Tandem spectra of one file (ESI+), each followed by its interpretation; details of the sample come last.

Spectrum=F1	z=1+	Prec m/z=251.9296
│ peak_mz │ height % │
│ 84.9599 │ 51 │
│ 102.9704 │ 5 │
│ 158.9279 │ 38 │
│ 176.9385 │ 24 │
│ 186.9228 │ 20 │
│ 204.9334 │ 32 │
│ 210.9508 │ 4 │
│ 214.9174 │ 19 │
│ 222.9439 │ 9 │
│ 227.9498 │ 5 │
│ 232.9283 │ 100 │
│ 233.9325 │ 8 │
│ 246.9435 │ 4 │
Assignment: Reads as inorganic or metal-containing ion. It comes off at 0.2 min.

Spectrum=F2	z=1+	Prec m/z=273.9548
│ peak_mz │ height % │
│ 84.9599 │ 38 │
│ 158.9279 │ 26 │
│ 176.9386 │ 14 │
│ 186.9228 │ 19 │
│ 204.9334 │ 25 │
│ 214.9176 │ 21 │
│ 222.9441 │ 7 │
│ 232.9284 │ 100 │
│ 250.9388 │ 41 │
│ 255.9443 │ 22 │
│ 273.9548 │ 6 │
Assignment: Reads as inorganic or metal-containing ion. It comes off at 0.2 min.

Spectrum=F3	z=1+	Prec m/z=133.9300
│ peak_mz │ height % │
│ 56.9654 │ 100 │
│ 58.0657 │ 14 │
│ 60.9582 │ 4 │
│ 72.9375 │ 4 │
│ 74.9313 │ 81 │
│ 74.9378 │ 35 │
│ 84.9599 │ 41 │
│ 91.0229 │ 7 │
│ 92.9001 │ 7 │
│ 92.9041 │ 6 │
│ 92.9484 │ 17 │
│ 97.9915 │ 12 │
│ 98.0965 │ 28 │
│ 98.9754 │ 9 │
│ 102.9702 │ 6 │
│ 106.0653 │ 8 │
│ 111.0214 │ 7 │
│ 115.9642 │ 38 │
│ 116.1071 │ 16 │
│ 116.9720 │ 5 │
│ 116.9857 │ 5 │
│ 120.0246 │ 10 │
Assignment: Reads as inorganic or metal-containing ion. It comes off at 0.2 min.

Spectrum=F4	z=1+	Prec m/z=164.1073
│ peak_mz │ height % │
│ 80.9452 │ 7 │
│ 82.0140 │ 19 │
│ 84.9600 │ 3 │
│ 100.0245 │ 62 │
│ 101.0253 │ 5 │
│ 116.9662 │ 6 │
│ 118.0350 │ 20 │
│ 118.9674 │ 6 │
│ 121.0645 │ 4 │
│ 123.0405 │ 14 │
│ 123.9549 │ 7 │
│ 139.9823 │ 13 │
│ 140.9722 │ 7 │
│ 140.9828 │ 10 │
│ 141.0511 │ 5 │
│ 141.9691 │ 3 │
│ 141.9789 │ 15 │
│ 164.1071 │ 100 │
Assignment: Ion formula probably C10H14NO+. This scan alone may not settle the call. Some main peaks are unassigned, so the spectrum may be mixed. It comes off at 0.5 min.

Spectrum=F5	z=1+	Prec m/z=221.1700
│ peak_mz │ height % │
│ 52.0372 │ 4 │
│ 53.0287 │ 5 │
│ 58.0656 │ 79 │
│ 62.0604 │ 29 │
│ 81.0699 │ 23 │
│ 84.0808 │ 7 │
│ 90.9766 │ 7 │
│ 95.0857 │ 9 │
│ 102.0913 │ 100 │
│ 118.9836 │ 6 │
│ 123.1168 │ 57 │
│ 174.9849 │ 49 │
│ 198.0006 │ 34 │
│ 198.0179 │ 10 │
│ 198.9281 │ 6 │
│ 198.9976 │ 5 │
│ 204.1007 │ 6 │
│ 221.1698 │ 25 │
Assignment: Low-mass fragments fit 102.0913 C5H12NO+, 62.0604 C2H8NO+, 58.0656 C3H8N+. It comes off at 1.9 min.

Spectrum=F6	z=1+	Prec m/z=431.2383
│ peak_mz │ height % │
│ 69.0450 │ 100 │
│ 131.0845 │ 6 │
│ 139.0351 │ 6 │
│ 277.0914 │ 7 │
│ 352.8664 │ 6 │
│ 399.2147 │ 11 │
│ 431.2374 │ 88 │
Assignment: Low-mass fragments fit 69.0450 C3H5N2+. Candidate ion formulas, none certain: C20H35N2O8+ (score 0.36, explains 79%). It comes off at 2.2 min.

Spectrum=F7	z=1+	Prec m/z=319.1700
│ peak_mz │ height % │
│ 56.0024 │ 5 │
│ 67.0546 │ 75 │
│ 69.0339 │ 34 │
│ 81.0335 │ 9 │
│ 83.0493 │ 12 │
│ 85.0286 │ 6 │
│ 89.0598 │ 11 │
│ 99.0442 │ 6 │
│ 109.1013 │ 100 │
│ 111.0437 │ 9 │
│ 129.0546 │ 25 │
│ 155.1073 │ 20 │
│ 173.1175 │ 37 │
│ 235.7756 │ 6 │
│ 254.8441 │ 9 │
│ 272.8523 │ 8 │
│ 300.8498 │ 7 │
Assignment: Low-mass fragments fit 173.1175 C9H17O3+, 155.1073 C9H15O2+, 129.0546 C6H9O3+, 109.1013 C8H13+, 99.0442 C5H7O2+, 89.0598 C4H9O2+, 85.0286 C4H5O2+, 83.0493 C5H7O+, 81.0335 C5H5O+, 69.0339 C4H5O+, 67.0546 C5H7+. It comes off at 3.2 min.

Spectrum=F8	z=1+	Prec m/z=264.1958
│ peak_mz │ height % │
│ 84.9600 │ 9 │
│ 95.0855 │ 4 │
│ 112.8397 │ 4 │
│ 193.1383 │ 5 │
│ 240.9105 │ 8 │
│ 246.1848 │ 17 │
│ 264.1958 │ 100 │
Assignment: Ion formula probably C16H26NO2+. It comes off at 3.5 min.

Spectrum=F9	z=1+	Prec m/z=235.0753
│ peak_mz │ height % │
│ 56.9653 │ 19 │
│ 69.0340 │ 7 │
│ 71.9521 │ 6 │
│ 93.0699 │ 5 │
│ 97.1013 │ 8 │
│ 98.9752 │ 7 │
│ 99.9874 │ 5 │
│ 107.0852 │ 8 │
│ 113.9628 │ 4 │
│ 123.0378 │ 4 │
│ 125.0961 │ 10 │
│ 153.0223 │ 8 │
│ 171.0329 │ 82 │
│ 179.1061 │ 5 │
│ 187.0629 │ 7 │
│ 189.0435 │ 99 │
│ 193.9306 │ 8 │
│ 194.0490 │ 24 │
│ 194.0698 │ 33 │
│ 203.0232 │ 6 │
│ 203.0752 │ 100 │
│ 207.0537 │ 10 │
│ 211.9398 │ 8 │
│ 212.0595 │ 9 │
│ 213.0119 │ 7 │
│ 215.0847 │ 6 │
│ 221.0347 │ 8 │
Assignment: Low-mass fragments fit 97.1013 C7H13+, 69.0340 C4H5O+. It comes off at 3.7 min.

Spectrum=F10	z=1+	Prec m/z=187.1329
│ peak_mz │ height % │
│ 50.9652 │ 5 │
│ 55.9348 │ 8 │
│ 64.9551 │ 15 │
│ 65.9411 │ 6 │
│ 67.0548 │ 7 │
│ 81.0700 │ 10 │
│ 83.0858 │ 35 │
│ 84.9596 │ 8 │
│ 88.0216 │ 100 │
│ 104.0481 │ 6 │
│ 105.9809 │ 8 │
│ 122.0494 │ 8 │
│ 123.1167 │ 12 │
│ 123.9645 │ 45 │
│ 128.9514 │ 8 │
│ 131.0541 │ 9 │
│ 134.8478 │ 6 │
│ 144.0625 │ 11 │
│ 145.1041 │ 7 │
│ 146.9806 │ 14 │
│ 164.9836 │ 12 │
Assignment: Ion formula probably C10H19O3+. The call may need more than this one scan. Some main peaks are unassigned, so the spectrum may be mixed. It comes off at 3.8 min.

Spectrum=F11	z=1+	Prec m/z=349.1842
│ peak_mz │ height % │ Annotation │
│ 55.0547 │ 10 │ C4H7+ │
│ 55.0722 │ 6 │  │
│ 69.0339 │ 31 │ C4H5O+ │
│ 69.0702 │ 7 │ C5H9+ │
│ 79.0545 │ 7 │ C6H7+ │
│ 81.0335 │ 10 │ C5H5O+ │
│ 83.0492 │ 14 │ C5H7O+ │
│ 83.0854 │ 18 │ C6H11+ │
│ 93.0699 │ 9 │ C7H9+ │
│ 97.1011 │ 52 │ C7H13+ │
│ 99.0440 │ 14 │ C5H7O2+ │
│ 107.0857 │ 13 │ C8H11+ │
│ 108.0889 │ 9 │  │
│ 111.0440 │ 49 │ C6H7O2+ │
│ 125.0960 │ 100 │ C8H13O+ │
│ 129.0547 │ 53 │ C6H9O3+ │
│ 135.0805 │ 14 │ C9H11O+ │
│ 144.9913 │ 9 │  │
│ 153.0905 │ 9 │ C9H13O2+ │
│ 189.1123 │ 18 │ C9H17O4+ │
│ 203.1275 │ 67 │ C10H19O4+ │
│ 283.7742 │ 8 │  │
Assignment: Ion formula probably C16H29O8+. It comes off at 3.9 min.

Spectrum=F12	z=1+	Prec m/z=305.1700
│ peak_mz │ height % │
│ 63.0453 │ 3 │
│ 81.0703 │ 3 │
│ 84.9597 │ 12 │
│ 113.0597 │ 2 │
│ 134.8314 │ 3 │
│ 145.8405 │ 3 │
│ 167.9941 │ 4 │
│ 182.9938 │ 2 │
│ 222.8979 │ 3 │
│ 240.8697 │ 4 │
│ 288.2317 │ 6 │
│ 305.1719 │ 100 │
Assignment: Low-mass fragments fit 113.0597 C6H9O2+, 81.0703 C6H9+. It comes off at 4.6 min.

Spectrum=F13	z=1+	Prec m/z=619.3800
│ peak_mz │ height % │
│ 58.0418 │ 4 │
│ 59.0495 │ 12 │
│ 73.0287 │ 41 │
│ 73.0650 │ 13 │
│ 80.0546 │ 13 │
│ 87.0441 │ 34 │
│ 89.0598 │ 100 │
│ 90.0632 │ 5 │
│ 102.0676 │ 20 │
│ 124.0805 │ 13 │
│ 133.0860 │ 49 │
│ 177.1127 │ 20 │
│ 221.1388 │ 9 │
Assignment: Low-mass fragments fit 133.0860 C6H13O3+, 89.0598 C4H9O2+, 87.0441 C4H7O2+, 73.0650 C4H9O+, 73.0287 C3H5O2+, 59.0495 C3H7O+. Commonly read as 133.0860 (polyethylene glycol unit), 89.0598 (polyethylene glycol unit), though other structures fit. It comes off at 4.6 min.

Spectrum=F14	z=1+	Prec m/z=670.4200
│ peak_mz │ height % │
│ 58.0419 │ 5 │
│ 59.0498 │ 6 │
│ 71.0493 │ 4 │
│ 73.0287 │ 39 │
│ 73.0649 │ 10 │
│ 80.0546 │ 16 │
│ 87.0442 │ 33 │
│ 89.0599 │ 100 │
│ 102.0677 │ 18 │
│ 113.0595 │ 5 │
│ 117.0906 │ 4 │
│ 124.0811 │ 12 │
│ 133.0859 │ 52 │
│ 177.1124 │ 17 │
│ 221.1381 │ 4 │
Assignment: Low-mass fragments fit 133.0859 C6H13O3+, 89.0599 C4H9O2+, 87.0442 C4H7O2+, 73.0649 C4H9O+, 73.0287 C3H5O2+, 59.0498 C3H7O+. Commonly read as 133.0859 (polyethylene glycol unit), 89.0599 (polyethylene glycol unit), though other structures fit. It comes off at 4.7 min.

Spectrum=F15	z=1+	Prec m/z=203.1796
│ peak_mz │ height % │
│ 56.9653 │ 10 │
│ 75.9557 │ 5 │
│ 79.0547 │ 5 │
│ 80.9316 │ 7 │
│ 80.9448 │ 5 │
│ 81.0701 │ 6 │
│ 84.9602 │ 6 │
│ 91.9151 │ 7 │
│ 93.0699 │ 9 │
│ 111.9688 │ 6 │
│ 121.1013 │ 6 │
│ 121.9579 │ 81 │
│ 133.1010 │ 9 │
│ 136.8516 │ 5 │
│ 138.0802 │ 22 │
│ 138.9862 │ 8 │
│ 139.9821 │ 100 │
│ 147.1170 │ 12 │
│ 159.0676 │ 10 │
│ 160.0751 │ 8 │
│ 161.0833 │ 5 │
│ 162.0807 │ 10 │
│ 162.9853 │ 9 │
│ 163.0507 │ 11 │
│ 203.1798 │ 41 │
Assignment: Ion formula probably C15H23+. May be an in-source fragment. Some main peaks are unassigned, so the spectrum may be mixed. It comes off at 4.8 min.

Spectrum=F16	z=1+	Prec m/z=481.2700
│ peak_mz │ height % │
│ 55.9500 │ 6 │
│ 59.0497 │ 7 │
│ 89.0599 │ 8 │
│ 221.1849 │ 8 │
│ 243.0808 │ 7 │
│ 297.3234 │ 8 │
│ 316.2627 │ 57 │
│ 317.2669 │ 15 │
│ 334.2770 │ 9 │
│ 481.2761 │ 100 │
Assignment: Low-mass fragments fit 89.0599 C4H9O2+, 59.0497 C3H7O+. It comes off at 4.9 min.

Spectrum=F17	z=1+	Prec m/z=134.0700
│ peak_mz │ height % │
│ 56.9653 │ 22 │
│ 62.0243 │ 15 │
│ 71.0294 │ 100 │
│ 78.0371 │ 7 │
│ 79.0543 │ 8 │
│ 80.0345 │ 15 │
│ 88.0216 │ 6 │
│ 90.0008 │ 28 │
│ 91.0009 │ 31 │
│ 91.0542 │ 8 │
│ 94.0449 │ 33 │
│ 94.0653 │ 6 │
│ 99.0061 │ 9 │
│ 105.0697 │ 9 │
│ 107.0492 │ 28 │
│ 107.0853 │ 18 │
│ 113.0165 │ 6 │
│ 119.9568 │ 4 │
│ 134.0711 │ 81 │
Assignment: Low-mass fragments fit 91.0542 C7H7+, 79.0543 C6H7+. It comes off at 5.1 min.

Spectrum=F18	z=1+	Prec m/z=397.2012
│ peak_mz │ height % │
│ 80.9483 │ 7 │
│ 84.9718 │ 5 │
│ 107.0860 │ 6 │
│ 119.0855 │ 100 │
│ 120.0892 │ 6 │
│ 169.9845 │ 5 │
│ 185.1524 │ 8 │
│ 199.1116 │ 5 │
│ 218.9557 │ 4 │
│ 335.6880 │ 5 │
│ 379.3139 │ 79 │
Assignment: Low-mass fragments fit 119.0855 C9H11+, 107.0860 C8H11+. It comes off at 5.6 min.

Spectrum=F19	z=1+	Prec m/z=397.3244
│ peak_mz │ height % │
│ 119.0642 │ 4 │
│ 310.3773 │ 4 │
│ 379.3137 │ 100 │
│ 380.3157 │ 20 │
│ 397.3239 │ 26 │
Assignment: Neutral losses: H2O to 379.3137. Candidate ion formulas, none certain: C23H45N2OS+ (score 0.31, explains 54%). It comes off at 6.0 min.

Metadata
Acquired on: Q Exactive
Sample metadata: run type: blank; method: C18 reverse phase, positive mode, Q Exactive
Study: ONR Primary - plasma
Keywords: sleep, GNPS, plasma, metabolomics
Repository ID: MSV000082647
